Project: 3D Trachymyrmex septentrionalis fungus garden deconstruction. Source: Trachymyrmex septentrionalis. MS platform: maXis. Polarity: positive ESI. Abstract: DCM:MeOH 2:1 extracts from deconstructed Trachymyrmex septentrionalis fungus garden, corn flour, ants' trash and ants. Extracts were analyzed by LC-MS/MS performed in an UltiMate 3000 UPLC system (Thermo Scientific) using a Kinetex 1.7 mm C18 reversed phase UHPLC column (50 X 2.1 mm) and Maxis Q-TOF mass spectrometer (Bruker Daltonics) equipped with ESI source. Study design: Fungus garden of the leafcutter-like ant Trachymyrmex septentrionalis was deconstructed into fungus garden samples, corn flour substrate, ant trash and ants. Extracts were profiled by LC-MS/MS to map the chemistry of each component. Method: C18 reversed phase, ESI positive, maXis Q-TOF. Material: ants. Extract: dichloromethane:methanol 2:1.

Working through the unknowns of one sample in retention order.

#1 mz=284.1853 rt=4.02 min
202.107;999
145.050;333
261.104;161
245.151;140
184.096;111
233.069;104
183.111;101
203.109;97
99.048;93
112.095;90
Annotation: Tentative composition C15H26NO4+.
Peak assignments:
- 145.050 C6H9O4+
- 184.096 C9H14NO3+
- 202.107 C9H16NO4+ loss of C6H10

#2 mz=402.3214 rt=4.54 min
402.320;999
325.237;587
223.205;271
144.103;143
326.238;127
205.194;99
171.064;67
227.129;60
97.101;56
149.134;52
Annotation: Likely the lipid CAR 15:0;O (C22H43NO5, [M+H]+).
Peak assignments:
- 97.101 C7H13+
- 144.103 C7H14NO2+
- 223.205 C15H27O+
- 325.237 C19H33O4+ loss of C3H11NO
- 402.320 C22H44NO5+ precursor

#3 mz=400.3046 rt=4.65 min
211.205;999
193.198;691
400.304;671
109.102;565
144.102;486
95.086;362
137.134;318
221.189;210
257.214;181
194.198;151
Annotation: Tentative composition C22H42NO5+.
Peak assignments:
- 95.086 C7H11+
- 109.102 C8H13+
- 144.102 C7H14NO2+
- 211.205 C14H27O+
- 400.304 C22H42NO5+ precursor

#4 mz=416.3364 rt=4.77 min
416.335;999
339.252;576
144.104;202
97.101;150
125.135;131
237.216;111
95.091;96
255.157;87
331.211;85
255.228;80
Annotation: Tentative composition C23H46NO5+.

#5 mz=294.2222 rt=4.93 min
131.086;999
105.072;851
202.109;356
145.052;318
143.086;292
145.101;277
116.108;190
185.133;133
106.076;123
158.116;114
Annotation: Tentative composition C21H28N+. This scan alone may not settle the call. Much of the strong signal is not assigned to this ion.

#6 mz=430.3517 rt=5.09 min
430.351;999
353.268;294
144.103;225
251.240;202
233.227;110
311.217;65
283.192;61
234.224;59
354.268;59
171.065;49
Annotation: Likely formula C24H47NO5 ([M+H]+, ion C24H48NO5+). Likely class: Fatty Acyls.
Peak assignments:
- 144.103 C7H14NO2+
- 171.065 C8H11O4+
- 233.227 C17H29+
- 353.268 C21H37O4+ loss of C3H11NO
- 430.351 C24H48NO5+ precursor

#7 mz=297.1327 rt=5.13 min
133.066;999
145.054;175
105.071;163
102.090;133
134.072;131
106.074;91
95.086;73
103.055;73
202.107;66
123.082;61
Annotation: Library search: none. No confident formula. Small ions: 103.055 C8H7+, 95.086 C7H11+.

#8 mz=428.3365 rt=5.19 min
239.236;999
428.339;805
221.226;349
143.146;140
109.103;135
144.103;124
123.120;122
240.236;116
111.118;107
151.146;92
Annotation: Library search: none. Formula candidates: C24H46NO5+ (35% of fragment height).

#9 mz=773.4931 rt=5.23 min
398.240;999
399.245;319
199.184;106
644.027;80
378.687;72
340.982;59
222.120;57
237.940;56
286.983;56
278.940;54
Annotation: Tentatively CC(C)(C)C(=O)Nc1cc(NC(=O)C(C)(C)C)cc(NC(=O)C(C)(C)C)c1 (C21H33N3O3, [2M+Na]+). Likely class: Benzene and substituted derivatives. Another ion of the same compound would help confirm this.
Peak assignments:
- 222.120 C6H16N5O4+

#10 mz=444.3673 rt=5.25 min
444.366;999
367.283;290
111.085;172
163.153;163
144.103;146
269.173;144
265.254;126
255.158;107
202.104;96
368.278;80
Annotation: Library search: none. No confident formula. Small ions: 144.103 C7H14NO2+.

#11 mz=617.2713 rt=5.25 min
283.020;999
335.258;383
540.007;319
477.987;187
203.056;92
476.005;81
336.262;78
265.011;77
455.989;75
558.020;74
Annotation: Likely formula C27H47O12P ([M+Na]+, ion C27H47NaO12P+).
Peak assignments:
- 203.056 C8H11O6+
- 283.020 C6H13NaO9P+

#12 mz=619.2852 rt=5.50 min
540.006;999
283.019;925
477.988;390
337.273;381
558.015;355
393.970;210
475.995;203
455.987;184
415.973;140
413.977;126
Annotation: Tentative composition C27H49NaO12P+. Much of the strong signal is not assigned to this ion.

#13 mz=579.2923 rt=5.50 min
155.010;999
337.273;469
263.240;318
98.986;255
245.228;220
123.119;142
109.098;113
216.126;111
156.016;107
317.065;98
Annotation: Tentative composition C27H48O11P+. Another ion of the same compound would help confirm this.
Peak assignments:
- 155.010 C3H8O5P+
- 317.065 C16H13O7+
- 337.273 C21H37O3+

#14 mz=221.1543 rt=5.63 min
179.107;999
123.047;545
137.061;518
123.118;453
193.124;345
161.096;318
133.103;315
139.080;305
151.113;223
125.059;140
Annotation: Composition C14H21O2+; not identified further. This scan alone may not settle the call.

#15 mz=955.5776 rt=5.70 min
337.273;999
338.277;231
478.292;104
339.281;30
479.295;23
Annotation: Tentative composition C46H89N2O14P2+. Likely class: Glycerophospholipids.
Peak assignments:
- 337.273 C21H37O3+
- 478.292 C23H45NO7P+

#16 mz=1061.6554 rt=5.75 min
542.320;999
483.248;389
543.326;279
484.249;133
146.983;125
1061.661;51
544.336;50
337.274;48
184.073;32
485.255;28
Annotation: Tentative composition C52H100N2NaO14P2+. Much of the strong signal is not assigned to this ion.

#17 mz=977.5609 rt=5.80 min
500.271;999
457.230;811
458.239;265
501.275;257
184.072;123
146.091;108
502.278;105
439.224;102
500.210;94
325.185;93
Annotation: A weak lead: LPE 18:2, C23H44NO7P, [2M+Na]+. Another ion of the same compound would help confirm this.

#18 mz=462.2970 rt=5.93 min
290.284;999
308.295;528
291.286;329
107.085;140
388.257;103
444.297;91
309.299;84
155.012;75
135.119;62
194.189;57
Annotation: Likely the lipid LPE O-18:3 (C23H44NO6P, [M+H]+).
Peak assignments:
- 107.085 C8H11+
- 290.284 C20H36N+
- 308.295 C20H38NO+

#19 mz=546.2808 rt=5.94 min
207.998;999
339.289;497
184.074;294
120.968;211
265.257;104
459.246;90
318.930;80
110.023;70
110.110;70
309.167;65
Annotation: Likely formula C24H46NO9P ([M+Na]+, ion C24H46NNaO9P+). Likely class: Glycerophospholipids.
Peak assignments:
- 110.023 C5H4NO2+
- 120.968 C2H2O4P+
- 207.998 C3H8NNaO6P+
- 309.167 C15H26NaO5+
- 339.289 C21H39O3+

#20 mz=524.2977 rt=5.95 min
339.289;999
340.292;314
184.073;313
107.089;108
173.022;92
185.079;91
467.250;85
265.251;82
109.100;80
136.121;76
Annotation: Likely formula C24H46NO9P ([M+H]+, ion C24H47NO9P+). Likely class: Glycerophospholipids. This scan alone may not settle the call.
Peak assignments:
- 184.073 C5H15NO4P+
- 339.289 C21H39O3+

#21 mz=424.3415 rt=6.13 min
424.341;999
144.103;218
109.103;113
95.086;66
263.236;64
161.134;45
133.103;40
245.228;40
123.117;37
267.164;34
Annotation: Tentative composition C25H46NO4+. This scan alone may not settle the call.

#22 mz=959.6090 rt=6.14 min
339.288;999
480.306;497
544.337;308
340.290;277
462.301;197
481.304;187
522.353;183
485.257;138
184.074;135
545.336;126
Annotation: Likely the lipid LPE 18:1 (C23H46NO7P, [2M+H]+). Another ion of the same compound would help confirm this.
Peak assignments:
- 184.074 C5H15NO4P+
- 339.288 C21H39O3+
- 462.301 C30H40NO3+

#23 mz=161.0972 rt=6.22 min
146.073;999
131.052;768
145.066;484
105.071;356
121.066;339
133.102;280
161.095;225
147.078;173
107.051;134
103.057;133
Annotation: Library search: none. No confident formula. Losses from the precursor: CO to 133.102. Small ions: 133.102 C10H13+.

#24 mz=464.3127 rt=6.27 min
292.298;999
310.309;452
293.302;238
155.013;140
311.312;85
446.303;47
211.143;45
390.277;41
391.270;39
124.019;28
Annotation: Tentative composition C23H47NO6P+. The call may need more than this one scan.

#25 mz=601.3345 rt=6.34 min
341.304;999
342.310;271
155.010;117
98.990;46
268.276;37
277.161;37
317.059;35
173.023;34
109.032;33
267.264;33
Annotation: Likely the lipid LPI 18:0 (C27H53O12P, [M+H]+).
Peak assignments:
- 155.010 C3H8O5P+
- 341.304 C21H41O3+

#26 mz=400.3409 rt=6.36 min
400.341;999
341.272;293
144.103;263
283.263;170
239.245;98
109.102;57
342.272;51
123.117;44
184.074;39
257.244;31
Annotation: Composition C23H46NO4+; not identified further.

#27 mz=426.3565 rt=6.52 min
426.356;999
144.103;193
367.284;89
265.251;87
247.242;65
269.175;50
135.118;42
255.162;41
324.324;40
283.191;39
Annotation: Composition C25H48NO4+; not identified further. This scan alone may not settle the call.

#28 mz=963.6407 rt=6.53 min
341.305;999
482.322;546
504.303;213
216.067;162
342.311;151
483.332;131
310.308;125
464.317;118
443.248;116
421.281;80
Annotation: Composition C46H97N2O14P2+; not identified further. This scan alone may not settle the call.
Peak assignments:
- 216.067 C12H10NO3+
- 341.305 C21H41O3+
- 464.317 C30H42NO3+

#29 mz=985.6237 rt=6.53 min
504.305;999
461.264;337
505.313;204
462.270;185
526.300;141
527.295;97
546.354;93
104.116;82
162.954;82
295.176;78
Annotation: A weak lead: LPE 18:0, C23H48NO7P, [2M+Na]+. Another ion of the same compound would help confirm this.
Peak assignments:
- 162.954 C2N2O5P+
- 295.176 C13H27O7+

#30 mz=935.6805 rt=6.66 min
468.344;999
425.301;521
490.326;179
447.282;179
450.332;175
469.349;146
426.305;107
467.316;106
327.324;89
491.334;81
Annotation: Likely the lipid LPE O-18:0 (C23H50NO6P, [2M+H]+). Another ion of the same compound would help confirm this.
Peak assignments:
- 468.344 C23H51NO6P+
